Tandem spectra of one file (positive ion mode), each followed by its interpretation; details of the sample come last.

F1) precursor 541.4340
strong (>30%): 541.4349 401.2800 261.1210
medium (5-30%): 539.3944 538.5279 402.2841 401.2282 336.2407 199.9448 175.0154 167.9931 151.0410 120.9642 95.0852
Ion formula probably C30H63NaO4P+. (p = 0.54). It comes off at 608 s.
Ranked candidates for C30H63O4P [M+Na]+: 0.14 tris-decyl phosphate, CCCCCCCCCCOP(=O)(OCCCCCCCCCC)OCCCCCCCCCC | 0.05 CC(C)CCCCCCCOP(OCCCCCCCC(C)C)OCCCCCCCC(C)CO (in silico) | 0.03 tris(8-methylnonyl) phosphate, CC(C)CCCCCCCOP(=O)(OCCCCCCCC(C)C)OCCCCCCCC(C)C | 0.03 tris(3,7-dimethyloctyl) phosphate, CC(C)CCCC(C)CCOP(=O)(OCCC(C)CCCC(C)C)OCCC(C)CCCC(C)C | 0.75 none of these
Peak formulas, by exact mass: 541.4349 C30H63NaO4P+ (precursor) | 401.2800 C20H43NaO4P+ | 261.1210 C10H23NaO4P+ | 95.0852 C7H11+

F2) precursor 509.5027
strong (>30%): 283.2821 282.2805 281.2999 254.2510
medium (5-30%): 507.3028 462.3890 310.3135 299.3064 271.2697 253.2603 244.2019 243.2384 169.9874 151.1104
Composition C32H65N2O2+; not identified further. This scan alone may not settle the call. Some main peaks are unassigned, so the spectrum may be mixed. It comes off at 584 s.

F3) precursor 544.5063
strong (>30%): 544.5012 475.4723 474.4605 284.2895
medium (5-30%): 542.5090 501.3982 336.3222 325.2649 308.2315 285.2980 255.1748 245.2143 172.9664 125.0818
Ion formula probably C36H66NO2+. This scan alone may not settle the call. Some main peaks are unassigned, so the spectrum may be mixed. It comes off at 594 s.

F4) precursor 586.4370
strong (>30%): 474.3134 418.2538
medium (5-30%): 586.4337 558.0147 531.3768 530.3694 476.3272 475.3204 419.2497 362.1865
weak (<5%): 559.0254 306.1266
Ion C36H61NO3P+, likely [M+H]+ of C36H60NO3P; structure open. (p = 0.80). It comes off at 588 s.
Ranked candidates for C36H60NO3P [M+H]+: 0.11 CCCCN(CCCC)P(=O)(Oc1ccc(C(C)(C)C)cc1C(C)(C)C)Oc1ccc(C(C)(C)C)cc1C(C)(C)C (in silico) | 0.03 CC(C)(C)c1cc(C(C)(C)C)c(OP(N)(=O)Oc2c(C(C)(C)C)cc(C(C)(C)C)cc2C(C)(C)C)c(C(C)(C)C)c1 (in silico) | 0.86 none of these
Peak formulas, by exact mass: 586.4337 C36H61NO3P+ (precursor) | 476.3272 C28H47NO3P+ | 475.3204 C28H46NO3P+• | 474.3134 C28H45NO3P+ | 418.2538 C24H37NO3P+ | 362.1865 C20H29NO3P+

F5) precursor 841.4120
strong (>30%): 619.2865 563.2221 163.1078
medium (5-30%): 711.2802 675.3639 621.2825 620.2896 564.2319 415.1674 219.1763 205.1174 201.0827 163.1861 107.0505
Ion formula probably C49H61O12+. This scan alone may not settle the call. It comes off at 587 s.

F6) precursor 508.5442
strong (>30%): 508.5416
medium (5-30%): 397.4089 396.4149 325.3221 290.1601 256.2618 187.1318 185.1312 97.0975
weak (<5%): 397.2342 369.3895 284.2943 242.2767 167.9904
Ion formula probably C34H70NO+. It comes off at 592 s.

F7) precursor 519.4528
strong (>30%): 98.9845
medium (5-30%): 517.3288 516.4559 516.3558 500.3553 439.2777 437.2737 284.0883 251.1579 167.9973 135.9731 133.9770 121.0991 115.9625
[M+H]+ of C30H63O4P; a weak lead is tris-decyl phosphate, CCCCCCCCCCOP(=O)(OCCCCCCCCCC)OCCCCCCCCCC or something close to it. (p = 0.58). It comes off at 611 s.
Ranked candidates for C30H63O4P [M+H]+: 0.58 tris-decyl phosphate, CCCCCCCCCCOP(=O)(OCCCCCCCCCC)OCCCCCCCCCC | 0.42 none of these
Peak formulas, by exact mass: 98.9845 H4O4P+

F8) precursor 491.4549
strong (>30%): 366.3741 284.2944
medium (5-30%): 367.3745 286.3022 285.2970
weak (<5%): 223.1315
Candidate ion formulas, none certain: C31H59N2O2+ (44% of fragment height). It comes off at 581 s.

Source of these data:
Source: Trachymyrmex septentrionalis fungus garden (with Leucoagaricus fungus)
Acquired on: maXis
Run details: material: fungus garden; setting: North Carolina (colony collection site); latitude and longitude as deposited: 34.92 N, 79.35 W; health: healthy; method: UPLC C18 reversed phase, maXis Q-TOF, ESI positive; extract: dichloromethane-methanol 2:1
Data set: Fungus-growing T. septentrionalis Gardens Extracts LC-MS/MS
